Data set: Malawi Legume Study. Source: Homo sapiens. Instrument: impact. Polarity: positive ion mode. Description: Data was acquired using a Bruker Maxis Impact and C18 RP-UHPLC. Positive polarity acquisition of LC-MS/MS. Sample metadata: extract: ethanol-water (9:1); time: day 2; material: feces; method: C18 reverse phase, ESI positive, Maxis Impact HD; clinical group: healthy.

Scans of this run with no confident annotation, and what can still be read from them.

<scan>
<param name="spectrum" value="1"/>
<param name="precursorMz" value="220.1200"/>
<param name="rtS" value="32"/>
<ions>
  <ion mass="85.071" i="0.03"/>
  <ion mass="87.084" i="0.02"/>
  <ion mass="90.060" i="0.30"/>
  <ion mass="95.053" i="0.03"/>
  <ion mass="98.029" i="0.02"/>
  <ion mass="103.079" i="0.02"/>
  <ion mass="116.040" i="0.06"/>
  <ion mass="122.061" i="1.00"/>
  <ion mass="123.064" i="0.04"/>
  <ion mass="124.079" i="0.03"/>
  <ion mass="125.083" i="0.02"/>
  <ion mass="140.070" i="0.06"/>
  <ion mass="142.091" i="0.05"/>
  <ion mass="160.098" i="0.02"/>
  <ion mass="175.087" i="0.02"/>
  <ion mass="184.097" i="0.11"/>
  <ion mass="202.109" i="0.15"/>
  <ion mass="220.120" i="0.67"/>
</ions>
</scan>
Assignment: Tentatively pantothenic acid, CC(C)(CO)C(O)C(=O)NCCC(=O)O (C9H17NO5, [M+H]+). This scan alone may not settle the call.
Possible structures for C9H17NO5 [M+H]+ (probability): pantothenic acid, CC(C)(CO)C(O)C(=O)NCCC(=O)O, p=64%; none of these, p=36%
Annotated peaks: 122.061 C7H8NO+; 140.070 C7H10NO2+; 184.097 C9H14NO3+; 220.120 C9H18NO5+ precursor

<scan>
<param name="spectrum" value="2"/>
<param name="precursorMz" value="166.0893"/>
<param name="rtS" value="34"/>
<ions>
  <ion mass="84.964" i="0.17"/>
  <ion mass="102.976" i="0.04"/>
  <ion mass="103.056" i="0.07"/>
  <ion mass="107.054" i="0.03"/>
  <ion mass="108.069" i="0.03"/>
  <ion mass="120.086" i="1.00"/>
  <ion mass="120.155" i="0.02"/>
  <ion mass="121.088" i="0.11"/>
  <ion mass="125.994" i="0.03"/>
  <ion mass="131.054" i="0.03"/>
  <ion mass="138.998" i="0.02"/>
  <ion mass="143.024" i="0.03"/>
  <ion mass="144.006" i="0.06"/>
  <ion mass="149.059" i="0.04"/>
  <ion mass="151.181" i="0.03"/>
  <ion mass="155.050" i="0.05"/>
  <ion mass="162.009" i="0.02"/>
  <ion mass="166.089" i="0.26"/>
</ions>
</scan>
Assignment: Best ion formula, uncertain: C6H16NO2S+. This scan alone may not settle the call.
Annotated peaks: 120.086 C5H14NS+; 166.089 C6H16NO2S+ precursor

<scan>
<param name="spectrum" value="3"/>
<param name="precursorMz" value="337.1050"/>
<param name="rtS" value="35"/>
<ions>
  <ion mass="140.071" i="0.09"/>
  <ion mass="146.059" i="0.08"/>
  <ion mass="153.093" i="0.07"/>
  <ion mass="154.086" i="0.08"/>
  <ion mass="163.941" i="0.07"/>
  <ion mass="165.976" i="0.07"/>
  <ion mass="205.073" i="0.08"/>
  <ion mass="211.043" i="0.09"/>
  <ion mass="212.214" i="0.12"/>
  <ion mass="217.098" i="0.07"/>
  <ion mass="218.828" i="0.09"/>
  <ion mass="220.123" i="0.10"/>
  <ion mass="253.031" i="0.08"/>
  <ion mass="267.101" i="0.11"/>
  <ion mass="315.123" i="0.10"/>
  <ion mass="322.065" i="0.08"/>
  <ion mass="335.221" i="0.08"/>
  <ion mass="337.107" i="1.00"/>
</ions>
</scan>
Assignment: The ion is C18H18NaO5+. This ion alone may not settle the call.

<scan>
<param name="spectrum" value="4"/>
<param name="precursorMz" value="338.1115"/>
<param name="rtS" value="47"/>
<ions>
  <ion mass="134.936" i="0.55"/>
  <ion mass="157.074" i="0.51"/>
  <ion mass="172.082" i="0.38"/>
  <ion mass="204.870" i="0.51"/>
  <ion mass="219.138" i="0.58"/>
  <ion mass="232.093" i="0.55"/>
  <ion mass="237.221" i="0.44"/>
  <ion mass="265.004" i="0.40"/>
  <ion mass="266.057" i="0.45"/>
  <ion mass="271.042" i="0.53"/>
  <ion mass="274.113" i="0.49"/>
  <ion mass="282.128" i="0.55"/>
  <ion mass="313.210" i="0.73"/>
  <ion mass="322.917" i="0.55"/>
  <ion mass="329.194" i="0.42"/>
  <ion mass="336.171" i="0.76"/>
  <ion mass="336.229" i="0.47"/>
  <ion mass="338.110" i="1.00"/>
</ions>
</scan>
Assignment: Best ion formula, uncertain: C16H17N3NaO4+. This ion alone may not settle the call.

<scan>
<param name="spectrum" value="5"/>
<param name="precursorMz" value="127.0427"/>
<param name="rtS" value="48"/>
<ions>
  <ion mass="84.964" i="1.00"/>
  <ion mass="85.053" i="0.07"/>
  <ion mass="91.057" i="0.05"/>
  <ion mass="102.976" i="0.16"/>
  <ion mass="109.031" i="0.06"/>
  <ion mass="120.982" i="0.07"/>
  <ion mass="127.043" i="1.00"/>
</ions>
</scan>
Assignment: Likely inorganic or metal-containing ion.

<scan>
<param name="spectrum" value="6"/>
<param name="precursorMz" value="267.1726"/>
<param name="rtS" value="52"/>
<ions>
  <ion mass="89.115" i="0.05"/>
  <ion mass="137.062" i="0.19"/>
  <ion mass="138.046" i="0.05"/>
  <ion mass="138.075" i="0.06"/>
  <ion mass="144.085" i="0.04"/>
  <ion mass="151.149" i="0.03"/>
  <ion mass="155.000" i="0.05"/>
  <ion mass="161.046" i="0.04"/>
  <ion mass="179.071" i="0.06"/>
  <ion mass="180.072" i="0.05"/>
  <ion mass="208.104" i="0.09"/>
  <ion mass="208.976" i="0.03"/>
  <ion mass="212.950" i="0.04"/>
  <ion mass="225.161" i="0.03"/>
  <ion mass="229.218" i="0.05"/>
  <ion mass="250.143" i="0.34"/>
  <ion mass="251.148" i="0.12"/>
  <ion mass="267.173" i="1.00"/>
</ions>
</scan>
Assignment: Mass differences fit C2H2O to 225.161. Small ions: 151.149 C11H19+. No formula scored well. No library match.

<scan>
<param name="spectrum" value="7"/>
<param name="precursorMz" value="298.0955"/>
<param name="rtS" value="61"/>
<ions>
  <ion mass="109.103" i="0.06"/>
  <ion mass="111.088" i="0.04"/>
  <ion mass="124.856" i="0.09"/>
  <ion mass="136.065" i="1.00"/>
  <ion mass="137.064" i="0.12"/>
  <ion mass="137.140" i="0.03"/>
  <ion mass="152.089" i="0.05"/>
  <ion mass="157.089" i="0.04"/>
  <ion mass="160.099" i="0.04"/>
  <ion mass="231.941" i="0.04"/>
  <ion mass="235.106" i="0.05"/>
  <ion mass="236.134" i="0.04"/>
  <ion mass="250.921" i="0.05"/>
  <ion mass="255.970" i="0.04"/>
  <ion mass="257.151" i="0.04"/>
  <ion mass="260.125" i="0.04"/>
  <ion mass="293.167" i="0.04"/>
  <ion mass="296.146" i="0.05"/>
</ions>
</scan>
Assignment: Tentatively 5'-methylthioadenosine, CSCC1OC(n2cnc3c(N)ncnc32)C(O)C1O (C11H15N5O3S, [M+H]+). This scan alone may not settle the call.
Possible structures for C11H15N5O3S [M+H]+ (probability): 5'-methylthioadenosine, CSCC1OC(n2cnc3c(N)ncnc32)C(O)C1O, p=67%; none of these, p=33%
Annotated peaks: 137.064 C5H13O2S+

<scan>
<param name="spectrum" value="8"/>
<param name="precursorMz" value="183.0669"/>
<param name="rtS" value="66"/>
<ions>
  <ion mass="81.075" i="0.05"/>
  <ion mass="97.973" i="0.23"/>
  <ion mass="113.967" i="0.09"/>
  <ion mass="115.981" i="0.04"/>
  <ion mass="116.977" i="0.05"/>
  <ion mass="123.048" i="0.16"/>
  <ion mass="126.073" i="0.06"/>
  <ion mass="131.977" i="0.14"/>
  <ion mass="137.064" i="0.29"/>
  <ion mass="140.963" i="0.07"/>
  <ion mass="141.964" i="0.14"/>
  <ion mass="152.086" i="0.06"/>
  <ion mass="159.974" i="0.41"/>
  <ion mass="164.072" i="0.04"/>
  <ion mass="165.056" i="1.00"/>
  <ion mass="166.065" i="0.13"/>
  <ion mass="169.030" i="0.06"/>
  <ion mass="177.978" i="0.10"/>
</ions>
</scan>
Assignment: Best ion formula, uncertain: C9H11O4+. This scan alone may not settle the call.

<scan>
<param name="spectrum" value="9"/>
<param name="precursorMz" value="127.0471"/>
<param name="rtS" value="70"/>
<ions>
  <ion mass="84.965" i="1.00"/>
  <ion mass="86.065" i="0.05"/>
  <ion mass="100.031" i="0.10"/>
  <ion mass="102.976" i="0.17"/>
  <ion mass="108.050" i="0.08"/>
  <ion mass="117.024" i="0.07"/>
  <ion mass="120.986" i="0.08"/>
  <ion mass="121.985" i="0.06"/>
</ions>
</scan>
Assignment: Likely inorganic or metal-containing ion.

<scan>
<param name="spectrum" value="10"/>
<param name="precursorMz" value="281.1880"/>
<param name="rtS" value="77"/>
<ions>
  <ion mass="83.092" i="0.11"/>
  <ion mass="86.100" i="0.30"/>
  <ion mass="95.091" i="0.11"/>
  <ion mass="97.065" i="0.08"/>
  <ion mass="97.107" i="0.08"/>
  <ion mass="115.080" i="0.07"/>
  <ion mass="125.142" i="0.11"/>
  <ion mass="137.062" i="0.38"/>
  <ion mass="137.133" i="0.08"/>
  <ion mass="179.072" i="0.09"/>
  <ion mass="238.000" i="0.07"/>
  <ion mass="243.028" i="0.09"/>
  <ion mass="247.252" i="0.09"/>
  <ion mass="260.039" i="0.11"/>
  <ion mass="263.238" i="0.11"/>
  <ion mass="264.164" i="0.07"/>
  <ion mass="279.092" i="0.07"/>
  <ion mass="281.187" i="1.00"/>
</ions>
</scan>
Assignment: The ion is C15H25N2O3+. This scan alone may not settle the call. Much of the strong signal is not assigned to this ion.

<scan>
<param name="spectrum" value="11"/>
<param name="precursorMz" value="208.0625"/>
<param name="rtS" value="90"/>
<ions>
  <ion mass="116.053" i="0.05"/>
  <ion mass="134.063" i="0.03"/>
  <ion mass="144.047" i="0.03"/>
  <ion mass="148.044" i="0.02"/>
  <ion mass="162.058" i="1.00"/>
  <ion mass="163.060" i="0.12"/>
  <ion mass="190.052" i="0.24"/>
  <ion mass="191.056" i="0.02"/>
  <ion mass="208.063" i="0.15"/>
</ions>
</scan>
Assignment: Best ion formula, uncertain: C10H10NO4+. This scan alone may not settle the call.

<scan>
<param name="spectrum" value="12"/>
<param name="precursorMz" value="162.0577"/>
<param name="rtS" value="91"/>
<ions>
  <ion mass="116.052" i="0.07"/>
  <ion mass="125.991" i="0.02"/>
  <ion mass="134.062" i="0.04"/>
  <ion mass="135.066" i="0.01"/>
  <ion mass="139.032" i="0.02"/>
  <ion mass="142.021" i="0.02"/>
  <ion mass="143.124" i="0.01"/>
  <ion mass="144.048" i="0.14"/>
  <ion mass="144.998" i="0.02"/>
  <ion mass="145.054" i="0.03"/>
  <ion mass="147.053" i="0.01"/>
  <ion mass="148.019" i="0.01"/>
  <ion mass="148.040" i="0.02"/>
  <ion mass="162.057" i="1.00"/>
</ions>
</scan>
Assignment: Mass differences fit H2O to 144.048, CO to 134.062, CH2O2 to 116.052. Ranked ion formulas (unconfirmed): C6H12NO2S+ 0.63. Top candidate: [M+H]+ of C6H11NO2S. If C6H12NO2S+: assigned ions: 144.048 C6H10NOS+, 116.052 C5H10NS+. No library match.

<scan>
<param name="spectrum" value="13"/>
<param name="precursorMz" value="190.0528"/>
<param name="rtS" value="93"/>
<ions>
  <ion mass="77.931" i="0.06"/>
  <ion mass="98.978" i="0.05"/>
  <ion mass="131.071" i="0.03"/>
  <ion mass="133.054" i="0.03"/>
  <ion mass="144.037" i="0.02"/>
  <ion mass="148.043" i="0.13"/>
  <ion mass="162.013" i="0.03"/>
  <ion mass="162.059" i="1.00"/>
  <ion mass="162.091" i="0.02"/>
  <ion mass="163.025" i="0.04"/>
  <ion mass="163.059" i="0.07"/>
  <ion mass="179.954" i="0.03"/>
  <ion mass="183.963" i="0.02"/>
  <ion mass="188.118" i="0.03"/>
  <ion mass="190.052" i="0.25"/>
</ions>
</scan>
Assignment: C7H12NO3S+; most likely C7H11NO3S as [M+H]+. No structure assigned. This scan alone may not settle the call.
Possible structures for C7H11NO3S [M+H]+ (probability): CC(NC1CCSC1=O)C(=O)O, p=9%; CC1(C)SCC(C(=O)O)N1C=O, p=8%; 3-[formyl(methyl)amino]thiolane-3-carboxylic acid, CN(C=O)C1(C(=O)O)CCSC1, p=4%; 3-formyl-5,5-dimethyl-1,3-thiazolidine-4-carboxylic acid, CC1(C)SCN(C=O)C1C(=O)O, p=3%; 6,6-dimethyl-5-oxothiomorpholine-3-carboxylic acid, CC1(C)SCC(C(=O)O)NC1=O, p=3%; none of these, p=73%
Annotated peaks: 148.043 C5H10NO2S+; 162.059 C6H12NO2S+; 190.052 C7H12NO3S+ precursor

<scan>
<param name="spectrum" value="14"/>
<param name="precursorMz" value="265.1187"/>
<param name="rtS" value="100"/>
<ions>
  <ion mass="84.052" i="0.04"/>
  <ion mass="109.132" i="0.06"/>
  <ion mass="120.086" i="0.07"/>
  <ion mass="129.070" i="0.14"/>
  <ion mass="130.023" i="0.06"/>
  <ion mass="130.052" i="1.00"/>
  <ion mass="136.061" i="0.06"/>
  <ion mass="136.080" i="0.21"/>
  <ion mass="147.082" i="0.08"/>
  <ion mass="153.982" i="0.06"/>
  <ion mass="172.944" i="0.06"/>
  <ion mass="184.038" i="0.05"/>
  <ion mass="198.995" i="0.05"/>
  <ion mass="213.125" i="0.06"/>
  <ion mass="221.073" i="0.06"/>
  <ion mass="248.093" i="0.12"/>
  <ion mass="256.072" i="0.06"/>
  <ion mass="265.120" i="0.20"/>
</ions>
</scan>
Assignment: [M+H]+ of C13H16N2O4; a weak lead is Phenylacetylglutamine, NC(=O)CCC(NC(=O)Cc1ccccc1)C(=O)O or something close to it. Class: Carboxylic acids and derivatives.
Possible structures for C13H16N2O4 [M+H]+ (probability): Phenylacetylglutamine, NC(=O)CCC(NC(=O)Cc1ccccc1)C(=O)O, p=33%; none of these, p=67%
Annotated peaks: 129.070 C10H9+; 136.061 C4H10NO4+; 147.082 C10H11O+; 248.093 C13H14NO4+; 265.120 C13H17N2O4+ precursor

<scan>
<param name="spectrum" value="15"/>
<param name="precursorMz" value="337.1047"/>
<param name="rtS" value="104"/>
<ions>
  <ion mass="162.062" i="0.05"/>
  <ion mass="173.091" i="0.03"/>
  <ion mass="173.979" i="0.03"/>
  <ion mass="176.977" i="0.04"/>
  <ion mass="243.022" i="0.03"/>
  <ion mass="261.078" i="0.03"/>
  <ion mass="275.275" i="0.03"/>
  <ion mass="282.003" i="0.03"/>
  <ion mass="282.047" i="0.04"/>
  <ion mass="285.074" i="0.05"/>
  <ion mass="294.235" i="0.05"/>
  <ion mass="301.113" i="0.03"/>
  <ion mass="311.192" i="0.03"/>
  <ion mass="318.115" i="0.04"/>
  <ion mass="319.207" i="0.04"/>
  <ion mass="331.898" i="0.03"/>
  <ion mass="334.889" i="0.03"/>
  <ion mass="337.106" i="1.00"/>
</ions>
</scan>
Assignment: Best ion formula, uncertain: C18H18NaO5+. This ion alone may not settle the call.
